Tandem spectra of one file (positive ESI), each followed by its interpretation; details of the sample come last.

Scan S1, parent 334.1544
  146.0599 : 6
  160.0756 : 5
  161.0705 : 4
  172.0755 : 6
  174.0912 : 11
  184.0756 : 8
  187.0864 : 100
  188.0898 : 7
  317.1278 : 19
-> [M+H]+ of C20H19N3O2; best candidate, uncertain: Oc1ccc2[nH]cc(CC3NCCc4c3[nH]c3ccc(O)cc43)c2c1. Confidence 0.55. Elutes at 410 s.
Ranked candidates for C20H19N3O2 [M+H]+: Oc1ccc2[nH]cc(CC3NCCc4c3[nH]c3ccc(O)cc43)c2c1, p=0.55; something else, p=0.45
Peak formulas, by exact mass: 146.0599 = C9H8NO+; 160.0756 = C10H10NO+; 161.0705 = C9H9N2O+; 172.0755 = C11H10NO+; 174.0912 = C11H12NO+; 184.0756 = C12H10NO+; 187.0864 = C11H11N2O+; 317.1278 = C20H17N2O2+ loss of NH3

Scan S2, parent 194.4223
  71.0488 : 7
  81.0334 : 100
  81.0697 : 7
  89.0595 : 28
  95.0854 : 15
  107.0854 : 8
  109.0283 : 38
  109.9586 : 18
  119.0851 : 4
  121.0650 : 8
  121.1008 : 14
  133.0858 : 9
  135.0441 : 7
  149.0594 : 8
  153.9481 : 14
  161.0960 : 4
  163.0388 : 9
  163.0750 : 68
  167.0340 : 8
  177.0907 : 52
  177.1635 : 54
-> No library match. No confident formula. Elutes at 416 s.

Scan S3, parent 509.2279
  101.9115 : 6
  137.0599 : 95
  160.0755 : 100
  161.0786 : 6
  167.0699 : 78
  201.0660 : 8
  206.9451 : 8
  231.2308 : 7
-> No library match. Candidate ion formulas, none certain: C28H33N2O7+ 0.45. Elutes at 405 s.

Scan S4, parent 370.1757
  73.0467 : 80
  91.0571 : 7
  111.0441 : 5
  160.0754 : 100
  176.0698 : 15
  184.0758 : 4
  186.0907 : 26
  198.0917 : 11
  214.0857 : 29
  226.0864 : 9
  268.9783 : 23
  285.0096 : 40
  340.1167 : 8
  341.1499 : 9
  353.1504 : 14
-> Best ion formula, uncertain: C20H24N3O4+. Confidence 0.63. Elutes at 415 s.
Peak formulas, by exact mass: 111.0441 = C6H7O2+; 160.0754 = C10H10NO+; 176.0698 = C10H10NO2+; 184.0758 = C12H10NO+; 186.0907 = C12H12NO+; 198.0917 = C13H12NO+; 214.0857 = C13H12NO2+; 226.0864 = C14H12NO2+; 341.1499 = C19H21N2O4+ loss of CH3N; 353.1504 = C20H21N2O4+ loss of NH3

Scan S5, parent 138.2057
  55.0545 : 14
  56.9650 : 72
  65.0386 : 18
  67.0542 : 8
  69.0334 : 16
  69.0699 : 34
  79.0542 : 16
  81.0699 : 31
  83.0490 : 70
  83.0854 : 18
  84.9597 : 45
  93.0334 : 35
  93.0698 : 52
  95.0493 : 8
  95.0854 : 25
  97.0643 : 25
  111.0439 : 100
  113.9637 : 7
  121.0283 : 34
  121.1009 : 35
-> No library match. No confident formula. Elutes at 408 s.

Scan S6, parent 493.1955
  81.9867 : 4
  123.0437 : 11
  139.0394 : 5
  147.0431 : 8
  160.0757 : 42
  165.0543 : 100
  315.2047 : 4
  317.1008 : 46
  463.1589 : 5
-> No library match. Candidate ion formulas, none certain: C27H29N2O7+ 0.46. Elutes at 405 s.

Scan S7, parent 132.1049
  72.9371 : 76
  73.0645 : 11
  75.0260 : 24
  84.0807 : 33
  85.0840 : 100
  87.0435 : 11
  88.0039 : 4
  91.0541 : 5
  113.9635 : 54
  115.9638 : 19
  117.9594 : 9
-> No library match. No confident formula. Elutes at 409 s.

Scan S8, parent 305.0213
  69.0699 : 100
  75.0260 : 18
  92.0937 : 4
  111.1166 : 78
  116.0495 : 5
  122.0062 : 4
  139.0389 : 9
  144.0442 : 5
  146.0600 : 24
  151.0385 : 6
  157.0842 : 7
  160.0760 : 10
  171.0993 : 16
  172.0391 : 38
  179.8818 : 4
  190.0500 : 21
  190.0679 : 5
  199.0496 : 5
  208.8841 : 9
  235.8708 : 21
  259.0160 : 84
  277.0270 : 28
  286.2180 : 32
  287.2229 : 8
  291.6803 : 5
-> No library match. No confident formula. Mass differences fit CO to 277.0270, CH2O2 to 259.0160. Small ions: 139.0389 C7H7O3+, 116.0495 C8H6N+, 69.0699 C5H9+. Elutes at 406 s.

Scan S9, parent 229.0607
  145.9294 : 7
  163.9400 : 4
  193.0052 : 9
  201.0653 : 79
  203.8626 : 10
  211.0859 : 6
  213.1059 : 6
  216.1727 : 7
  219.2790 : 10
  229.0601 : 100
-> Best ion formula, uncertain: C12H9N2O3+. Confidence 0.62. Elutes at 412 s.
Ranked candidates for C12H8N2O3 [M+H]+: N#CC(O)c1cc2cc(C=O)ccc2c(=O)[nH]1, p=0.13; something else, p=0.87
Peak formulas, by exact mass: 201.0653 = C11H9N2O2+ loss of CO; 229.0601 = C12H9N2O3+ precursor

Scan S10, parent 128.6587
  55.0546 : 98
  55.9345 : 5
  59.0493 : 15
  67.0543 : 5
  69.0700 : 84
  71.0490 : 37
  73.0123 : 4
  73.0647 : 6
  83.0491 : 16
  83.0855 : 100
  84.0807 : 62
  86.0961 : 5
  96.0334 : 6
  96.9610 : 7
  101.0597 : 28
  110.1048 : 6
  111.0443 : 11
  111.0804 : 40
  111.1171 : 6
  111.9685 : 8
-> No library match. No confident formula. Elutes at 408 s.

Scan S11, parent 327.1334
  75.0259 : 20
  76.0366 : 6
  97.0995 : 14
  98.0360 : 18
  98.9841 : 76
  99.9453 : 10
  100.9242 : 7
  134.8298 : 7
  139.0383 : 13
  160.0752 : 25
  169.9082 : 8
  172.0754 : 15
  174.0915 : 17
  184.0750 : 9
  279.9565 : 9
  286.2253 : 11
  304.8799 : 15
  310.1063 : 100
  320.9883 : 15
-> Best ion formula, uncertain: C18H19N2O4+. Confidence 0.70. Elutes at 407 s.
Peak formulas, by exact mass: 139.0383 = C7H7O3+; 160.0752 = C10H10NO+; 172.0754 = C11H10NO+; 174.0915 = C11H12NO+; 184.0750 = C12H10NO+; 310.1063 = C18H16NO4+ loss of NH3

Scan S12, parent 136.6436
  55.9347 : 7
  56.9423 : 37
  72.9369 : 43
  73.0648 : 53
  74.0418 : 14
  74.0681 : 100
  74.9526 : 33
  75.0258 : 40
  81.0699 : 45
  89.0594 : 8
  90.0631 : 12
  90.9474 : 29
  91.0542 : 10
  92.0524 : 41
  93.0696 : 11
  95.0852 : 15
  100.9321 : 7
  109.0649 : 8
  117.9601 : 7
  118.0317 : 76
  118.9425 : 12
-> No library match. No confident formula. Elutes at 409 s.

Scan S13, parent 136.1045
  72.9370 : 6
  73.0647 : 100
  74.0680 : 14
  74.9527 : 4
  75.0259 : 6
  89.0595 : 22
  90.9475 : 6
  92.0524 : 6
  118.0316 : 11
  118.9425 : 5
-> [M+H]+ of C6H14O3, probably 2-(2-Ethoxyethoxy)ethanol, CCOCCOCCO. Class: Organooxygen compounds. What was isolated is the M+1 isotope of that ion. Confidence 0.76. Elutes at 409 s.

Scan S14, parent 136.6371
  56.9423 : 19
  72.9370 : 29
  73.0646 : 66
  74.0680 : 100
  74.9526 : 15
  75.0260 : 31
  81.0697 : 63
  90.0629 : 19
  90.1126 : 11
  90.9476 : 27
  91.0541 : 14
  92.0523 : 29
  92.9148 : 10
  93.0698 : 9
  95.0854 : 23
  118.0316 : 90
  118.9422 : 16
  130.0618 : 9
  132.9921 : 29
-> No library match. No confident formula. Elutes at 415 s.

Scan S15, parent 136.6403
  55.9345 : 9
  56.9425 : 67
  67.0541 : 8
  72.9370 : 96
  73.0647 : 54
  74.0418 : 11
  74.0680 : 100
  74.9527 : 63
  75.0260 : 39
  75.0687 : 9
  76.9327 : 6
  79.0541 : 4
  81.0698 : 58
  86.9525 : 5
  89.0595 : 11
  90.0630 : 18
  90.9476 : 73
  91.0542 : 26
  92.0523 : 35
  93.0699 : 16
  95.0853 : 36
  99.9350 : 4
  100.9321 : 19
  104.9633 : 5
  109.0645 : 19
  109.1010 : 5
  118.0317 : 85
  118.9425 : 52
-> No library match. No confident formula. Elutes at 404 s.

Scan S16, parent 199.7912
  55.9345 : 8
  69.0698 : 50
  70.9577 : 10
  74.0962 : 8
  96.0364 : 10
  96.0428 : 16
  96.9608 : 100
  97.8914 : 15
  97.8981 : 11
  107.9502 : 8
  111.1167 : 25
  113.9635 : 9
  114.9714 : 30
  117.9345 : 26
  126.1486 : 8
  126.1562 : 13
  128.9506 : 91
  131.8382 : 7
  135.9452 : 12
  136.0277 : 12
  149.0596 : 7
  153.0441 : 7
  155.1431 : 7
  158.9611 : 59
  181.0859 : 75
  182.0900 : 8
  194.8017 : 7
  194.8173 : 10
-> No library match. No confident formula. Elutes at 415 s.

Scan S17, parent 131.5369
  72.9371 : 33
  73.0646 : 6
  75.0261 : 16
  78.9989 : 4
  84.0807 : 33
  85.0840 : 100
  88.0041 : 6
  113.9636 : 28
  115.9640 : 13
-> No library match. No confident formula. Elutes at 415 s.

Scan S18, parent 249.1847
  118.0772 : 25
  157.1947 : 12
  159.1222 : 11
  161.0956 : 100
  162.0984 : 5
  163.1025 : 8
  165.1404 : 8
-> Likely formula C16H24O2 ([M+H]+, ion C16H25O2+). Confidence 0.81. Elutes at 407 s.
Peak formulas, by exact mass: 118.0772 = C9H10+•; 161.0956 = C11H13O+ loss of C5H12O

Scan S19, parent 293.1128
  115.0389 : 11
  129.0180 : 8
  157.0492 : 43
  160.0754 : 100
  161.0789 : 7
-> Likely formula C14H16N2O5 ([M+H]+, ion C14H17N2O5+). Confidence 0.77. Elutes at 414 s.
Ranked candidates for C14H16N2O5 [M+H]+: O=C(O)CC(NCCc1c[nH]c2ccc(O)cc12)C(=O)O (in silico), p=0.15; O=C(CO)N(CCc1c[nH]c2ccc(O)cc12)C(=O)CO, p=0.04; something else, p=0.81
Peak formulas, by exact mass: 115.0389 = C5H7O3+; 129.0180 = C5H5O4+; 157.0492 = C7H9O4+; 160.0754 = C10H10NO+

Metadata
The study covers: Aspergillaceae sp., Meruliaceae sp.
Mass spectrometer: Q Exactive Plus
Preparation in this study: Swabs extracted in ethanol, dried and reconstituted in 5% acetonitrile/water with 0.1% formic acid; wood shavings (20 mg) extracted in 50/50 methanol/water overnight; reversed-phase LC-MS/MS on Q Exactive Plus.
Sample: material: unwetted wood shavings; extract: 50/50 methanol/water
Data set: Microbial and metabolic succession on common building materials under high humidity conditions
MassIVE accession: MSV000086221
